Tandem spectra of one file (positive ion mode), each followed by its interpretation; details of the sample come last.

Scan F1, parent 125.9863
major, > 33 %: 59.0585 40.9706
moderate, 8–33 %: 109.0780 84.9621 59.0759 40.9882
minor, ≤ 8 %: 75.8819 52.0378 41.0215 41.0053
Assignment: Likely inorganic or metal-containing ion. This scan alone may not settle the call. Confidence 0.70. RT = 770 s

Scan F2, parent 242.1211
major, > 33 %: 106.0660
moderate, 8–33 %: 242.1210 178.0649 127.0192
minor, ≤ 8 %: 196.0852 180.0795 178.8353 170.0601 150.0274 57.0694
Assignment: Tentative composition C12H20NO2S+. This scan alone may not settle the call. RT = 719 s

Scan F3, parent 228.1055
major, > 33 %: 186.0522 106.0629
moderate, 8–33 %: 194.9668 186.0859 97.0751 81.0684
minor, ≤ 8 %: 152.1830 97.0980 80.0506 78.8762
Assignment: Tentative composition C11H18NO2S+. This scan alone may not settle the call. Some main peaks are unassigned, so the spectrum may be mixed. RT = 782 s

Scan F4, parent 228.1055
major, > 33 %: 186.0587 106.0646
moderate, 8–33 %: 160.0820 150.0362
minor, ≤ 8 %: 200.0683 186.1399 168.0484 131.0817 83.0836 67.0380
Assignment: Mass differences fit C3H6 to 186.0587. Ranked ion formulas (unconfirmed): C11H18NO2S+ (score 0.63, explains 46%). If right, neutral C11H17NO2S, [M+H]+. Under C11H18NO2S+: peaks explained: 186.0587 C8H12NO2S+, 168.0484 C8H10NOS+, 150.0362 C8H8NS+, 106.0646 C7H8N+. RT = 713 s

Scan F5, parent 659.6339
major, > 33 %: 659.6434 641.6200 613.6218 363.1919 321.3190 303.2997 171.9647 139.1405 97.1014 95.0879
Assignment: Mass differences fit H2O to 641.6200. Low-mass fragments fit 97.1014 C7H13+. RT = 743 s

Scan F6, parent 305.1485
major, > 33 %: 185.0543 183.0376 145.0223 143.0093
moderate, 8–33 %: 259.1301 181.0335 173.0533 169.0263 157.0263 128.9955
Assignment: No annotation. RT = 761 s

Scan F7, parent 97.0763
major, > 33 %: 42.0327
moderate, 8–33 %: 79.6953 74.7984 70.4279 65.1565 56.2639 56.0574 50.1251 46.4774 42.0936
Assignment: Composition C5H9N2+; not identified further. This scan alone may not settle the call. Some main peaks are unassigned, so the spectrum may be mixed. RT = 795 s

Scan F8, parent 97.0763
major, > 33 %: 56.0488 [C3H6N+ loss of C2H3N]
moderate, 8–33 %: 91.5344 79.2288 74.4131 51.8793 51.2498 50.0236 48.4117 42.0415
Assignment: Composition C5H9N2+; not identified further. Confidence 0.97. RT = 769 s

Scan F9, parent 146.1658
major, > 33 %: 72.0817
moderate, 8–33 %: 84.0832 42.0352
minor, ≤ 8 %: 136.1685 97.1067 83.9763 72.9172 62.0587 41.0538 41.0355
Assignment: Composition C7H20N3+; not identified further. This scan alone may not settle the call. RT = 760 s

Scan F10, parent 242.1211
major, > 33 %: 106.0650 [C7H8N+ loss of C5H12O2S]
moderate, 8–33 %: 242.1173 196.0755 182.0637 [C9H12NOS+ loss of C3H8O] 150.0354 92.0472 80.0523
minor, ≤ 8 %: 178.0692 151.0393 107.0670
Assignment: Tentative composition C12H20NO2S+. Confidence 0.55. RT = 744 s

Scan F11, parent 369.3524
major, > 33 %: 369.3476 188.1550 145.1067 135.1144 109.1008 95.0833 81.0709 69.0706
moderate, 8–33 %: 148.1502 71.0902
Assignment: Low-mass fragments fit 109.1008 C8H13+. RT = 722 s

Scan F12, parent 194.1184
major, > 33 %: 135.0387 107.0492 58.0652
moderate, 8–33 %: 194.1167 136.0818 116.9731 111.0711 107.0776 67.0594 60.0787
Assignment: Composition C11H16NO2+; not identified further. This scan alone may not settle the call. Some main peaks are unassigned, so the spectrum may be mixed. RT = 766 s

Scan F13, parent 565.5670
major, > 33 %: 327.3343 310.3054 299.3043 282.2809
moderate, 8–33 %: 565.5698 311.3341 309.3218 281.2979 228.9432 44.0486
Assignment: Tentative composition C36H73N2O2+. This spectrum alone may not be enough to confirm it. RT = 699 s

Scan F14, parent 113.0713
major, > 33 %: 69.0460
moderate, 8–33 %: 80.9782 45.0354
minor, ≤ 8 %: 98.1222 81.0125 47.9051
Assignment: Tentative composition C5H9N2O+. This scan alone may not settle the call. RT = 736 s

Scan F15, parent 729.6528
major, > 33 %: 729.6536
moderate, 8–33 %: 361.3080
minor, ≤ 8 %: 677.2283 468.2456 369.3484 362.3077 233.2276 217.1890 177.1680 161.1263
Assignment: Tentatively the lipid CE 22:1 (C49H86O2, [M+Na]+). This ion alone may not settle the call. Confidence 0.66. RT = 708 s

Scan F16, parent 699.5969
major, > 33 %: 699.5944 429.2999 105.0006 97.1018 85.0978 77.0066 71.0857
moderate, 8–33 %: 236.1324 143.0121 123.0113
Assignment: Tentative composition C42H83O5S+. This scan alone may not settle the call. RT = 722 s

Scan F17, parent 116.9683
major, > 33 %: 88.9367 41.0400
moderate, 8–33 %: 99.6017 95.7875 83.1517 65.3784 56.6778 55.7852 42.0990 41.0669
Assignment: Likely inorganic or metal-containing ion. This scan alone may not settle the call. Confidence 0.72. RT = 749 s

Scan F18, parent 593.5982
major, > 33 %: 327.3378 [C20H43N2O+] 310.3093 [C20H40NO+]
moderate, 8–33 %: 593.5909 [precursor] 309.3275 45.0443
minor, ≤ 8 %: 372.3346 364.2058 337.3536 311.8182 172.0906
Assignment: [M+H]+ of C38H76N2O2; a weak lead is CCCCCCCCCCCCCCCCCC(=O)NCCNC(=O)CCCCCCCCCCCCCCCCC or something close to it. This scan alone may not settle the call. Confidence 0.62. RT = 732 s.
Candidates for C38H76N2O2 [M+H]+, with the chance of each: CCCCCCCCCCCCCCCCCC(=O)NCCNC(=O)CCCCCCCCCCCCCCCCC, p=0.62; something else, p=0.38

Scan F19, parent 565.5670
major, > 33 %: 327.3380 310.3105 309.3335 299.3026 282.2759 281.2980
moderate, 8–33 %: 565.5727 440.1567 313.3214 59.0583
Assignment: C36H73N2O2+; most likely C36H72N2O2 as [M+H]+. No structure assigned. Some main peaks are unassigned, so the spectrum may be mixed. RT = 744 s

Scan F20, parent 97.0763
major, > 33 %: 56.0496 [C3H6N+ loss of C2H3N]
moderate, 8–33 %: 97.0767 [precursor] 57.0598 56.0871
minor, ≤ 8 %: 72.8873 42.0352 41.0566
Assignment: Composition C5H9N2+; not identified further. This scan alone may not settle the call. Confidence 0.97. RT = 752 s

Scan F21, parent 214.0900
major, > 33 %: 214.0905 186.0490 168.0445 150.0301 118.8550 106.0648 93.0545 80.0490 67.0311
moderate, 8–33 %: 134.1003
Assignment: Tentative composition C10H16NO2S+. Some main peaks are unassigned, so the spectrum may be mixed. RT = 775 s

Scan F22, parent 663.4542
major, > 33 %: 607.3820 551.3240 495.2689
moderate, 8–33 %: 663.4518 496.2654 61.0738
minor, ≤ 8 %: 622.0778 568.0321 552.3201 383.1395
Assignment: Composition C42H64O4P+; not identified further. This scan alone may not settle the call. RT = 725 s

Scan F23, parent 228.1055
major, > 33 %: 186.0571 [C8H12NO2S+ loss of C3H6] 106.0649 [C7H8N+ loss of C4H10O2S]
moderate, 8–33 %: 228.1061 [precursor] 168.0481 [C8H10NOS+ loss of C3H8O] 150.0347 93.0562 [C6H7N+•]
minor, ≤ 8 %: 170.0711 106.1292 43.0552
Assignment: C11H18NO2S+; most likely C11H17NO2S as [M+H]+. No structure assigned. Confidence 0.75. RT = 738 s.
Candidates for C11H17NO2S [M+H]+, with the chance of each: N-(2-propan-2-ylsulfonylethyl)aniline, CC(C)S(=O)(=O)CCNc1ccccc1, p=0.18; something else, p=0.82

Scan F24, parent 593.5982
major, > 33 %: 327.3370 [C20H43N2O+] 310.3102 [C20H40NO+] 309.3250 [C20H41N2+]
moderate, 8–33 %: 593.5994 [precursor]
minor, ≤ 8 %: 575.5725 365.2638 338.3360 328.6859 311.3152 214.8923
Assignment: [M+H]+ of C38H76N2O2; a weak lead is CCCCCCCCCCCCCCCCCC(=O)NCCNC(=O)CCCCCCCCCCCCCCCCC or something close to it. This scan alone may not settle the call. Confidence 0.61. RT = 710 s.
Candidates for C38H76N2O2 [M+H]+, with the chance of each: CCCCCCCCCCCCCCCCCC(=O)NCCNC(=O)CCCCCCCCCCCCCCCCC, p=0.61; something else, p=0.39

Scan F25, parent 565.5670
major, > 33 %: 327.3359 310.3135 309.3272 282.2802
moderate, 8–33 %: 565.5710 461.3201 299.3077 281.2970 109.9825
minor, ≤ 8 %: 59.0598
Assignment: Tentative composition C36H73N2O2+. This spectrum alone may not be enough to confirm it. RT = 722 s

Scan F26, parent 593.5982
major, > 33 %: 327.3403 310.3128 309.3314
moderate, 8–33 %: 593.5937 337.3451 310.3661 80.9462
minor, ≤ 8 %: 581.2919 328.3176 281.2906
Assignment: C38H77N2O2+; most likely C38H76N2O2 as [M+H]+. No structure assigned. Some main peaks are unassigned, so the spectrum may be mixed. RT = 677 s

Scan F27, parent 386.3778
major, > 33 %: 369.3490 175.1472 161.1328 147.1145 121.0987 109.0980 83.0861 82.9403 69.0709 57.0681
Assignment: Composition C27H48N+; not identified further. Some main peaks are unassigned, so the spectrum may be mixed. RT = 711 s

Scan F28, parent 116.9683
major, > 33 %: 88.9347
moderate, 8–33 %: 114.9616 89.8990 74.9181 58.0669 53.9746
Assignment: Likely inorganic or metal-containing ion. Confidence 0.65. RT = 758 s

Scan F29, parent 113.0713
major, > 33 %: 69.0450 [C3H5N2+ loss of C2H4O]
moderate, 8–33 %: 113.0738 69.0712 58.0649 [C3H8N+ loss of C2HNO] 45.0340 [C2H5O+ loss of C3H4N2]
minor, ≤ 8 %: 108.9247 102.9424 48.0247 45.9613 42.0306
Assignment: [M+H]+ of C5H8N2O; a weak lead is OCCn1ccnc1 or something close to it. Confidence 0.51. RT = 757 s.
Candidates for C5H8N2O [M+H]+, with the chance of each: OCCn1ccnc1, p=0.42; something else, p=0.58

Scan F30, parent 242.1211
major, > 33 %: 106.0640 [C7H8N+ loss of C5H12O2S]
moderate, 8–33 %: 214.0838 196.0727 93.0570 [C6H7N+•]
minor, ≤ 8 %: 214.1243 198.0898 178.0740 169.0391 150.0379 93.0867
Assignment: C12H20NO2S+; most likely C12H19NO2S as [M+H]+. No structure assigned. This scan alone may not settle the call. Confidence 0.78. RT = 778 s

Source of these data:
Organism or sample type: Mus musculus
Study design: Stool and cecal contents from mice were compared across groups: germ free controls, mice humanized with microbiota from an alcoholic cirrhosis donor, and those also treated with Lactobacillus rhamnosus GG. The study asks how alcohol-associated microbiota and LGG affect gut metabolism.
Method: Q-TOF positive mode, MS/MS, CSH column
Study: Metabolomics Workbench ST000321 - GNPS - Effects of LGG on current drinkers gut metabolism
